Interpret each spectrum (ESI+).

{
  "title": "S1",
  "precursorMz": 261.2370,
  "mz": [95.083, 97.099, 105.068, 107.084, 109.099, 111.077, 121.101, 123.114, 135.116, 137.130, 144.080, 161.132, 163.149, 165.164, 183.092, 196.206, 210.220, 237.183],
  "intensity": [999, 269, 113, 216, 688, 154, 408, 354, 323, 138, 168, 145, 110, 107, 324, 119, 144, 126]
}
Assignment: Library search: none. No confident formula. RT = 7.1 min

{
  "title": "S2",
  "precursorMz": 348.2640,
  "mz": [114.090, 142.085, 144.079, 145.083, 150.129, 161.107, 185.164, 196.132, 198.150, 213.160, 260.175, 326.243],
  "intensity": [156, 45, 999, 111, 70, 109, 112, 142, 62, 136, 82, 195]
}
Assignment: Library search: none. Candidate ion formulas, none certain: C20H34N3O2+ 0.20. RT = 7.3 min

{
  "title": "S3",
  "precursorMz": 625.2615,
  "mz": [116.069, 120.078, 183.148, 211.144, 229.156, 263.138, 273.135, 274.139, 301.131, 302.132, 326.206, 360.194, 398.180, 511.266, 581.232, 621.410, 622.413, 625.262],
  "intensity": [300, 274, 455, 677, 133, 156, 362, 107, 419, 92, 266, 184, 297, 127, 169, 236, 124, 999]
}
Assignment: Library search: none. No confident formula. Low-mass fragments fit 116.069 C5H10NO2+. RT = 7.3 min

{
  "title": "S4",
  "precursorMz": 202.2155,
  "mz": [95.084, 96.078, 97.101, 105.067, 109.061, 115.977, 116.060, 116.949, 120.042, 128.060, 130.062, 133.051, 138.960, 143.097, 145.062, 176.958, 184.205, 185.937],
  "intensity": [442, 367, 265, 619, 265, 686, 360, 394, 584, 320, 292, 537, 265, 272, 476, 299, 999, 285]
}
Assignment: Best ion formula, uncertain: C12H28NO+. Much of the strong signal is not assigned to this ion. RT = 7.5 min

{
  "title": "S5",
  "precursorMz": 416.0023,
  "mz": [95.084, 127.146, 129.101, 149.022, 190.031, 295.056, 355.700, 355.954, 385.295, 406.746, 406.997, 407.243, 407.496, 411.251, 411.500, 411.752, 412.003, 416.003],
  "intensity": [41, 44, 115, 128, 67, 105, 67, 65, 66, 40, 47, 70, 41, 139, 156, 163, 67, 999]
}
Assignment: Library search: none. No confident formula. Low-mass fragments fit 127.146 C9H19+. RT = 7.6 min

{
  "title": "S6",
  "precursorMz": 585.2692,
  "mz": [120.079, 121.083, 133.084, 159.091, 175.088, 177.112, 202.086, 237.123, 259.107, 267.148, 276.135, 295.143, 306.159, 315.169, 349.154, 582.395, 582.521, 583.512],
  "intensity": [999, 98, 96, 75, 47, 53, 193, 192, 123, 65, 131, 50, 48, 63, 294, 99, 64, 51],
  "assignment": ["C8H10N+", "", "", "C10H11N2+", "", "", "C12H12NO2+", "", "", "C17H19N2O+", "", "", "C19H20N3O+", "", "", "", "", ""]
}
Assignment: Best ion formula, uncertain: C33H37N4O6+. RT = 7.7 min

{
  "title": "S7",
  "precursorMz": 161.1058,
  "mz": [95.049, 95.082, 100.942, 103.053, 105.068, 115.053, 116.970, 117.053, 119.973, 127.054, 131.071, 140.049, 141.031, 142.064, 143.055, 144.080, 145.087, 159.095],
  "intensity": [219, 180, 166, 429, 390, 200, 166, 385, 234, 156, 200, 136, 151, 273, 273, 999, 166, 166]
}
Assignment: C10H13N2+; most likely C10H12N2 as [M+H]+. No structure assigned. Much of the strong signal is not assigned to this ion. RT = 7.9 min

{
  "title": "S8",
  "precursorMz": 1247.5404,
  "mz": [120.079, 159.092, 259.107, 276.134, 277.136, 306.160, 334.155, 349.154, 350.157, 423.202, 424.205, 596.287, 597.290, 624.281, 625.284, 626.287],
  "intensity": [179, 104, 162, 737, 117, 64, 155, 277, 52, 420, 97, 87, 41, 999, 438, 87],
  "assignment": ["C8H10N+", "C10H11N2+", "", "", "", "", "", "", "", "", "", "", "", "", "", ""]
}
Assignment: Composition C70H75N10O12+; not identified further. This ion alone may not settle the call. RT = 7.9 min

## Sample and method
Sample origin: Xenorhabdus
Mass spectrometer: impact
Preparation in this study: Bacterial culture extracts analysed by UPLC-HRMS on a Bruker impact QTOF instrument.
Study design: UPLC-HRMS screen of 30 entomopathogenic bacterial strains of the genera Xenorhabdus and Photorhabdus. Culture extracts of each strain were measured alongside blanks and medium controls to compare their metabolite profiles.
Project: Xenorhabdus Photorhabdus GoetheUni
Tags: Xenorhabdus, Photorhabus
